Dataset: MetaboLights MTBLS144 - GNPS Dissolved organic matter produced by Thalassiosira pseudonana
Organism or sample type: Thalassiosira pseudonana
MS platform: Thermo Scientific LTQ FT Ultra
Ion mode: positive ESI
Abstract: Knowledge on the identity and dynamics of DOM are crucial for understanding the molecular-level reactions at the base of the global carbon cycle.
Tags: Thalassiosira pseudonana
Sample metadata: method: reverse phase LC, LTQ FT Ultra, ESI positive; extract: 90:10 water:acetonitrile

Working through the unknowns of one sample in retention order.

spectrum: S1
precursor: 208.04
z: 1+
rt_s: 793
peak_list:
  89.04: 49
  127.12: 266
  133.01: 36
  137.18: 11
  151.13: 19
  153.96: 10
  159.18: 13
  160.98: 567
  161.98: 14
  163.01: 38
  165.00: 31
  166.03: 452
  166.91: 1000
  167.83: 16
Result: Reads as inorganic or metal-containing ion. This scan alone may not settle the call. (p = 0.72)

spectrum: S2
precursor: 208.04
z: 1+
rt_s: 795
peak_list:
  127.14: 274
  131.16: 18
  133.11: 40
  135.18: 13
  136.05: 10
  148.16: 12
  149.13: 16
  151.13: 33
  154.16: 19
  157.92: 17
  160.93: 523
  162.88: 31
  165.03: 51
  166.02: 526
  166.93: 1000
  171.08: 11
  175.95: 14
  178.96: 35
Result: Reads as inorganic or metal-containing ion. This scan alone may not settle the call. (p = 0.78)

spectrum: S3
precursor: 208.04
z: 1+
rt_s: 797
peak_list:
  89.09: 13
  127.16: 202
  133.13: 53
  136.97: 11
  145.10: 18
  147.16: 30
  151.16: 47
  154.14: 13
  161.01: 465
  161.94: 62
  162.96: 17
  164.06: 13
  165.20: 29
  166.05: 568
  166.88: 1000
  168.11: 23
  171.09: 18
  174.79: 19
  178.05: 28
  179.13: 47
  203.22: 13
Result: Reads as inorganic or metal-containing ion. This scan alone may not settle the call. (p = 0.78)

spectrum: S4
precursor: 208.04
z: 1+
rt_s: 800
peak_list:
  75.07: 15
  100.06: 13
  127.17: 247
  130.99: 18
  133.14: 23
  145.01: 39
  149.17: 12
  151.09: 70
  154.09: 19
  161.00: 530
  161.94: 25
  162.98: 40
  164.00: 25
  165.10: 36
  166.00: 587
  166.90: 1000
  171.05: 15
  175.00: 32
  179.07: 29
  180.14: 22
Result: Reads as inorganic or metal-containing ion. This scan alone may not settle the call. (p = 0.72)

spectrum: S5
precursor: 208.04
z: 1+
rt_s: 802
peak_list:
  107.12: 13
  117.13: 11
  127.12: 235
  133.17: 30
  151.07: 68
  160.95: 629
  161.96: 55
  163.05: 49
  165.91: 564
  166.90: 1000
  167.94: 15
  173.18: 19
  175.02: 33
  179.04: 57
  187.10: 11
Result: Reads as inorganic or metal-containing ion. This scan alone may not settle the call. (p = 0.78)

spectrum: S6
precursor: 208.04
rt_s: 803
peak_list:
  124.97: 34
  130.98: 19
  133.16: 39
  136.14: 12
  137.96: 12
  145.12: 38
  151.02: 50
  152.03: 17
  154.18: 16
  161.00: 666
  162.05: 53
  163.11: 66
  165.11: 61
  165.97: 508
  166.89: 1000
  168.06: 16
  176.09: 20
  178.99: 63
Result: Reads as inorganic or metal-containing ion. This scan alone may not settle the call. (p = 0.76)

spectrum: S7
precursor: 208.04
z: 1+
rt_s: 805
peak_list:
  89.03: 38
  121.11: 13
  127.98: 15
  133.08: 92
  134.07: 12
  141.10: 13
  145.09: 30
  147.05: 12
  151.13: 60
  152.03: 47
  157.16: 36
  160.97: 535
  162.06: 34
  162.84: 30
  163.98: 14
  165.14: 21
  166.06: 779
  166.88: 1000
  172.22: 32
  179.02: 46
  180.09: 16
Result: Reads as inorganic or metal-containing ion. This scan alone may not settle the call. (p = 0.78)

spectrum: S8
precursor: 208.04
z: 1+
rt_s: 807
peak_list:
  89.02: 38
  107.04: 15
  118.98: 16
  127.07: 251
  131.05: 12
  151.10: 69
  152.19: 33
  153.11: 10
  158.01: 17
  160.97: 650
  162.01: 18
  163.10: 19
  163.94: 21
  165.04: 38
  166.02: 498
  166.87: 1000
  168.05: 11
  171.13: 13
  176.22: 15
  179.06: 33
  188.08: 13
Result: Reads as inorganic or metal-containing ion. (p = 0.80)

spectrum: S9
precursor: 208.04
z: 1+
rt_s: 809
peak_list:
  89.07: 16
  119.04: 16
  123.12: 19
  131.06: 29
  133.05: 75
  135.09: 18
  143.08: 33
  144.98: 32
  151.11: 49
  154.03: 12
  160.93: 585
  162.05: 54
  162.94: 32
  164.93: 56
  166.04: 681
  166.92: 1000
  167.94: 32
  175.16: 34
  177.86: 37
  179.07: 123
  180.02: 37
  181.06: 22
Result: Reads as inorganic or metal-containing ion. This scan alone may not settle the call. (p = 0.78)

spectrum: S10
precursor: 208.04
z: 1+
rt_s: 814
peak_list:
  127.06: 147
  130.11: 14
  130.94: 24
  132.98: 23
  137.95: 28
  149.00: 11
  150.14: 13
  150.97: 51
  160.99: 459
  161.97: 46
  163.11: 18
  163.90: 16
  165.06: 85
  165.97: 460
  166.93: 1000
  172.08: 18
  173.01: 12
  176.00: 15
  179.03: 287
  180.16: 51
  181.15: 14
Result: Reads as inorganic or metal-containing ion. This scan alone may not settle the call. (p = 0.78)

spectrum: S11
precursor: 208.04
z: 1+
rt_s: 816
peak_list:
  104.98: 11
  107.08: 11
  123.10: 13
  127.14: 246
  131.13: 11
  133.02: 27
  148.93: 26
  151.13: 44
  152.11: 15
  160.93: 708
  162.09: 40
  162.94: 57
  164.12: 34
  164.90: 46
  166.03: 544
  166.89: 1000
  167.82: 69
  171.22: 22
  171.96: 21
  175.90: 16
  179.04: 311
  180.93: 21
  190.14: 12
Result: Reads as inorganic or metal-containing ion. This scan alone may not settle the call. (p = 0.78)

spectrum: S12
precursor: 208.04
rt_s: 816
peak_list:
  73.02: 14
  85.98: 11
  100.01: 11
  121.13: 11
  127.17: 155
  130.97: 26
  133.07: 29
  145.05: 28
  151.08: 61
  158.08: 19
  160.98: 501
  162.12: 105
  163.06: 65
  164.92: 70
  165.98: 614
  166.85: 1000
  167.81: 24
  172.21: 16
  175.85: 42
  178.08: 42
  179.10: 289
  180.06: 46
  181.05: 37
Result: Reads as inorganic or metal-containing ion. This scan alone may not settle the call. (p = 0.72)

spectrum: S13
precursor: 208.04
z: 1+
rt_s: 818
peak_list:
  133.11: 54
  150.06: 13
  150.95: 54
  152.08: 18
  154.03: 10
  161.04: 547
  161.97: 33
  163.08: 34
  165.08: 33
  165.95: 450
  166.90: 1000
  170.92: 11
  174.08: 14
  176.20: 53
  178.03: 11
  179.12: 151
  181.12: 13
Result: Reads as inorganic or metal-containing ion. This scan alone may not settle the call. (p = 0.78)

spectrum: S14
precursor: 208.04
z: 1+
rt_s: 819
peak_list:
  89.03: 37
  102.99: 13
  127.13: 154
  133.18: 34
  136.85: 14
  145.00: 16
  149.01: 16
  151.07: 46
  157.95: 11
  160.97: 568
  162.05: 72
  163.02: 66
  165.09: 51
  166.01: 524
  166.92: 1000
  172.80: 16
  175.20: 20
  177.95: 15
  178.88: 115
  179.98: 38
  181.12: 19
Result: Reads as inorganic or metal-containing ion. This scan alone may not settle the call. (p = 0.78)

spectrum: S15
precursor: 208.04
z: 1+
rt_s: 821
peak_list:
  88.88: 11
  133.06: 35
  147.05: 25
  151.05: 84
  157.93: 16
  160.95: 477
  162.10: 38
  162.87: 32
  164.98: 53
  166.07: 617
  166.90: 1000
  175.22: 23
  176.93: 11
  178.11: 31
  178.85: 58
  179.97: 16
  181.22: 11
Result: Reads as inorganic or metal-containing ion. This scan alone may not settle the call. (p = 0.78)

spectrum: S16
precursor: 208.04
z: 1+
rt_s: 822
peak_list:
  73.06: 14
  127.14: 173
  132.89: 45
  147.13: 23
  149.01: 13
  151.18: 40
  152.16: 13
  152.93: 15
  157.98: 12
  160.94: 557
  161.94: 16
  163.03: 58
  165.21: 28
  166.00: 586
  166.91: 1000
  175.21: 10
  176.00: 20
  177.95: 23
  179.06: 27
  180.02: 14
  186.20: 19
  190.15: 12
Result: Reads as inorganic or metal-containing ion. This scan alone may not settle the call. (p = 0.77)

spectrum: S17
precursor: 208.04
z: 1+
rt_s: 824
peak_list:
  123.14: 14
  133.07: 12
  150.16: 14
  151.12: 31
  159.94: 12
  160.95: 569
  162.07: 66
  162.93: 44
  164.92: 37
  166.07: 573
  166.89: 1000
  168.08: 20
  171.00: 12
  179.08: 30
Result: Reads as inorganic or metal-containing ion. This scan alone may not settle the call. (p = 0.78)

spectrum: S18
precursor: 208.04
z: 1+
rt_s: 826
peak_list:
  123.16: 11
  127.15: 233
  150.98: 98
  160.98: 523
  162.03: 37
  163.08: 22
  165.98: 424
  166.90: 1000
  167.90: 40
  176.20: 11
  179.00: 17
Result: Reads as inorganic or metal-containing ion. This scan alone may not settle the call. (p = 0.78)

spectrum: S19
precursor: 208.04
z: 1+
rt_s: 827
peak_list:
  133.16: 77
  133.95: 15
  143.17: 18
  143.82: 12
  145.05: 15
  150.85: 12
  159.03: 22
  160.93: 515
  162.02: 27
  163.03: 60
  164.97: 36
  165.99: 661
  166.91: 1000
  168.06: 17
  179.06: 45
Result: Reads as inorganic or metal-containing ion. This scan alone may not settle the call. (p = 0.78)
